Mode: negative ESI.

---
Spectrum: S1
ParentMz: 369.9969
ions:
  - [57.0017, 286]
  - [59.0140, 1000, "C2H3O2-"]
  - [99.0091, 752]
  - [141.0175, 539]
  - [204.0410, 315]
  - [253.0694, 318]
  - [266.9017, 309]
  - [353.3332, 340]
Result: Ion formula probably C13H6F6NO3S-. This scan alone may not settle the call. The spectrum may be mixed. Observed at 1302 s. Energy setting: 30.
Candidates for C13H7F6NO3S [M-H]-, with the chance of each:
  Batabulin, COc1ccc(NS(=O)(=O)c2c(F)c(F)c(F)c(F)c2F)cc1F: 26%
  none of these: 74%

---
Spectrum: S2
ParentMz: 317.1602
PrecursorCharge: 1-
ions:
  - [53.9983, 257]
  - [59.0139, 1000, "C2H3O2-"]
  - [96.8975, 269]
Result: Ion formula probably C15H25O7-. Observed at 1302 s. Energy setting: 30.

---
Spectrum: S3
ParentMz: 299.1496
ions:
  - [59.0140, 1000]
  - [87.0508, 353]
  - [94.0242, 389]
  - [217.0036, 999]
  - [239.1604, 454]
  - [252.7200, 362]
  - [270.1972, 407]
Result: Ion formula probably C15H23O6-. This scan alone may not settle the call. The spectrum may be mixed. Observed at 1302 s. Energy setting: 30.

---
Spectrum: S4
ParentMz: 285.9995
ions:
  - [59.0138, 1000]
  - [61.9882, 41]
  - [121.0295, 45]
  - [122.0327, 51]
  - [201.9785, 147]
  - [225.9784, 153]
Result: Tentative formulas, best first: C11H6F2NO4S- (score 0.17, explains 81%). Precursor loses C2H4O2 to 225.9784. Observed at 1303 s. Energy setting: 30.

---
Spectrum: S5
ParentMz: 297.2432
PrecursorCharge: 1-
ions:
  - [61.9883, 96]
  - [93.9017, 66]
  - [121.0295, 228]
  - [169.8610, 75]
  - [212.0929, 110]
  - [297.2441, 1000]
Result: Ion formula probably C18H33O3-. This scan alone may not settle the call. Observed at 1303 s. Energy setting: 30.

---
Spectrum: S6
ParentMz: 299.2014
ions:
  - [59.0138, 571, "C2H3O2-"]
  - [217.0034, 477]
  - [299.2006, 1000, "C20H27O2- (precursor)"]
Result: The ion is C20H27O2-. This scan alone may not settle the call. The spectrum may be mixed. Observed at 1303 s. Energy setting: 30.

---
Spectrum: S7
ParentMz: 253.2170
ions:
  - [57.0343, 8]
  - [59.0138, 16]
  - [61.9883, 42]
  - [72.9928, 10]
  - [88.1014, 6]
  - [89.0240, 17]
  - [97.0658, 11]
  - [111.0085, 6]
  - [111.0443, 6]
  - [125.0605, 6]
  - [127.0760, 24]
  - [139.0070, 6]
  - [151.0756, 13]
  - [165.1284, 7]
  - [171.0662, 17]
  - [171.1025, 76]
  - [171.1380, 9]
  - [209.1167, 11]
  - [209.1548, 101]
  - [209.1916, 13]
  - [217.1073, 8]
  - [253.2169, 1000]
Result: The ion is C16H29O2-. Observed at 1303 s. Energy setting: 30.

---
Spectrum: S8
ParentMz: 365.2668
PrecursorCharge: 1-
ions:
  - [59.0140, 127, "C2H3O2-"]
  - [70.0503, 82]
  - [283.2638, 1000, "C18H35O2- (C2H3NaO2 lost)"]
  - [365.2672, 185, "C20H38NaO4- (precursor)"]
Result: Ion formula probably C20H38NaO4-. Another ion of the same compound would help confirm this. Observed at 1303 s. Energy setting: 30.

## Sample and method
Sample origin: Caenorhabditis elegans
Mass spectrometer: Thermo Orbitrap ID-X Tribrid
Preparation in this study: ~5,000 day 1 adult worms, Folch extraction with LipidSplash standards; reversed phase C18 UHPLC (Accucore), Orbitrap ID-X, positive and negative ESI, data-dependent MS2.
Method: negative mode lipidomics, C18
Genotype: osm-8(dr170) mutant
Time: day 1 adult
Material: whole worms (day 1 adults)
Medium: NGM plates with OP50, 51 mM NaCl
Dataset: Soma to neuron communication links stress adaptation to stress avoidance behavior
